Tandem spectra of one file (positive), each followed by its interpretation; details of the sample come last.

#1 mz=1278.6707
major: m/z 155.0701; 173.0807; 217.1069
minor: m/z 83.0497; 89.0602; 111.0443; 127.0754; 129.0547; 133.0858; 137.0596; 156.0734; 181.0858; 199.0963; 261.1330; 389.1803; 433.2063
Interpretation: By mass alone: 89.0602 C4H9O2+, 83.0497 C5H7O+. Commonly read as 89.0602 (polyethylene glycol unit), though other structures fit. RT = 5.5 min

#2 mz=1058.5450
major: m/z 155.0702; 173.0808 [C8H13O4+]; 217.1069 [C10H17O5+]
minor: m/z 83.0497 [C5H7O+]; 89.0602 [C4H9O2+]; 111.0443 [C6H7O2+]; 129.0548 [C6H9O3+]; 137.0597 [C8H9O2+]; 156.0735; 199.0963 [C10H15O4+]; 261.1330 [C12H21O6+]; 389.1799 [C18H29O9+]; 433.2066 [C20H33O10+]; 1041.5099 [C48H81O24+]; 1042.5126 [C47H80NO24+]
Interpretation: Best ion formula, uncertain: C48H84NO24+. Estimated probability 0.53. RT = 5.5 min

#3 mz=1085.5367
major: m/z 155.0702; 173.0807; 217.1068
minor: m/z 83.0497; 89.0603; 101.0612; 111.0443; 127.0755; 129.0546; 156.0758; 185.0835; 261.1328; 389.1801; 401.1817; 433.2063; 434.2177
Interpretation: By mass alone: 89.0603 C4H9O2+, 83.0497 C5H7O+. RT = 5.5 min

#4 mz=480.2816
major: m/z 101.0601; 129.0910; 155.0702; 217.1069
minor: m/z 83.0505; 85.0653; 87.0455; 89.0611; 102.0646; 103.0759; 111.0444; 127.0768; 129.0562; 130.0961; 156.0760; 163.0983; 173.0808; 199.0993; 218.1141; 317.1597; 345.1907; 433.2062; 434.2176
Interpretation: By mass alone: 103.0759 C5H11O2+, 101.0601 C5H9O2+, 85.0653 C5H9O+. RT = 5.6 min

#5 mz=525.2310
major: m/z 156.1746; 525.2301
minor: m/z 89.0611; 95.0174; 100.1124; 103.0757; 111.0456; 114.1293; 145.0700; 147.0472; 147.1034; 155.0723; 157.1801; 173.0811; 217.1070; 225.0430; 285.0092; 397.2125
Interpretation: Best ion formula, uncertain: C24H38NaO11+. This ion alone may not settle the call. RT = 5.7 min

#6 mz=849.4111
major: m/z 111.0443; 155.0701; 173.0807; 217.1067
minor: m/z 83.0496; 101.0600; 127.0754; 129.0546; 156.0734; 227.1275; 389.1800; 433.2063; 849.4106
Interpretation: By mass alone: 101.0600 C5H9O2+, 83.0496 C5H7O+. RT = 5.8 min

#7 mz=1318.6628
major: m/z 155.0701; 173.0807 [C8H13O4+]
minor: m/z 83.0496 [C5H7O+]; 89.0601 [C4H9O2+]; 111.0442 [C6H7O2+]; 127.0753 [C7H11O2+]; 129.0546 [C6H9O3+]; 137.0596 [C8H9O2+]; 156.0734; 199.0963 [C10H15O4+]; 217.1067 [C10H17O5+]; 261.1328 [C12H21O6+]; 389.1800 [C18H29O9+]; 433.2063 [C20H33O10+]
Interpretation: Best ion formula, uncertain: C60H104NO30+. This ion alone may not settle the call. Estimated probability 0.73. RT = 5.9 min

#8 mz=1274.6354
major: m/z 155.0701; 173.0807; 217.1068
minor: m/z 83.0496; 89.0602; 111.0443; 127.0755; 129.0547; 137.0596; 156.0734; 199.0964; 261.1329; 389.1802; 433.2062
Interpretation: By mass alone: 89.0602 C4H9O2+, 83.0496 C5H7O+. RT = 5.9 min

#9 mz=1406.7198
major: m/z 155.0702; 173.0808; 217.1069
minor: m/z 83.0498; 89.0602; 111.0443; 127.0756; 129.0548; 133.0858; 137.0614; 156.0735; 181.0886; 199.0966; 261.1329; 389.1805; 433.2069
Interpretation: By mass alone: 89.0602 C4H9O2+, 83.0498 C5H7O+. RT = 5.9 min

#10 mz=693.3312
major: m/z 155.0701; 173.0807 [C8H13O4+]; 217.1068 [C10H17O5+]
minor: m/z 83.0496 [C5H7O+]; 89.0601 [C4H9O2+]; 103.0757 [C5H11O2+]; 111.0442 [C6H7O2+]; 127.0753 [C7H11O2+]; 129.0546 [C6H9O3+]; 156.0734; 261.1328 [C12H21O6+]; 389.1798 [C18H29O9+]; 433.2065 [C20H33O10+]; 693.3317 [precursor]
Interpretation: Ion C32H53O16+, likely [M+H]+ of C32H52O16; structure open. Estimated probability 0.76. RT = 5.9 min

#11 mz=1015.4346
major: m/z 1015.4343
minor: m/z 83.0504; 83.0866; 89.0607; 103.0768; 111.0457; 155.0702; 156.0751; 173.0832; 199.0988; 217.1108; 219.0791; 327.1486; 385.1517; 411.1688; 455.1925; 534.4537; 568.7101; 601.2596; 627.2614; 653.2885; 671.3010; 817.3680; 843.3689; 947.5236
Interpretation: By mass alone: 89.0607 C4H9O2+, 83.0866 C6H11+. RT = 6.0 min

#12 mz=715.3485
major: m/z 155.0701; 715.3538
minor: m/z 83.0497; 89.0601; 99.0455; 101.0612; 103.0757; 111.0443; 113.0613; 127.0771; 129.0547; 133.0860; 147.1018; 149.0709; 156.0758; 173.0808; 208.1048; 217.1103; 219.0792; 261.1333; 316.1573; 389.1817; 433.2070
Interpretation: By mass alone: 103.0757 C5H11O2+, 89.0601 C4H9O2+, 83.0497 C5H7O+. RT = 6.0 min

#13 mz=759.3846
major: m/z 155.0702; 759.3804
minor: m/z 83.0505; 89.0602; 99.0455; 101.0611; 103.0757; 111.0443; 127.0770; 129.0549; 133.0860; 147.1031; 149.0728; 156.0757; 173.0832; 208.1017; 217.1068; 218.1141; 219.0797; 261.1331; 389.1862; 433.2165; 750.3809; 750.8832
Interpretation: By mass alone: 103.0757 C5H11O2+, 89.0602 C4H9O2+. RT = 6.0 min

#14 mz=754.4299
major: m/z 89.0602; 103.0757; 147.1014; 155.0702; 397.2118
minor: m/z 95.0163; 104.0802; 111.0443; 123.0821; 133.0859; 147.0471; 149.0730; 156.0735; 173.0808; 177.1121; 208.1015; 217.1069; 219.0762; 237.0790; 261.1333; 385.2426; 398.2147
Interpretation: By mass alone: 103.0757 C5H11O2+, 89.0602 C4H9O2+. Commonly read as 89.0602 (polyethylene glycol unit), though other structures fit. RT = 6.0 min

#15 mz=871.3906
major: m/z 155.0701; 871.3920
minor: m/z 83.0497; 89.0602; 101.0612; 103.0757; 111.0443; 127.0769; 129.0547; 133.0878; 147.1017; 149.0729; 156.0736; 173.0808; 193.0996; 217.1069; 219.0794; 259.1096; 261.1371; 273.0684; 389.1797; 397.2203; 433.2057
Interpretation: By mass alone: 103.0757 C5H11O2+, 89.0602 C4H9O2+, 83.0497 C5H7O+. RT = 6.0 min

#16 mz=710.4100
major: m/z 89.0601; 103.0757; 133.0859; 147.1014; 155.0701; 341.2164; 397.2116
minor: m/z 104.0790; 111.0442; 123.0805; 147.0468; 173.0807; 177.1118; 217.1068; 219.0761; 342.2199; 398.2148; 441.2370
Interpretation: Formula candidates: C37H60NO12+ 0.45. By mass alone: 103.0757 C5H11O2+, 89.0601 C4H9O2+. Commonly read as 89.0601 (polyethylene glycol unit), though other structures fit. RT = 6.1 min

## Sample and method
Organism: Homo sapiens
Instrument: Q Exactive
Study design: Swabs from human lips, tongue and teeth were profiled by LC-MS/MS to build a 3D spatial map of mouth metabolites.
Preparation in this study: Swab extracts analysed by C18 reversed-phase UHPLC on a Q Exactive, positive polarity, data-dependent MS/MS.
Material: mouth swab
Method: C18 RP-UHPLC, Q Exactive, positive mode
Title: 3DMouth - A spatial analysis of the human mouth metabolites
Tags: Human, Swab, Mouth, Teeth
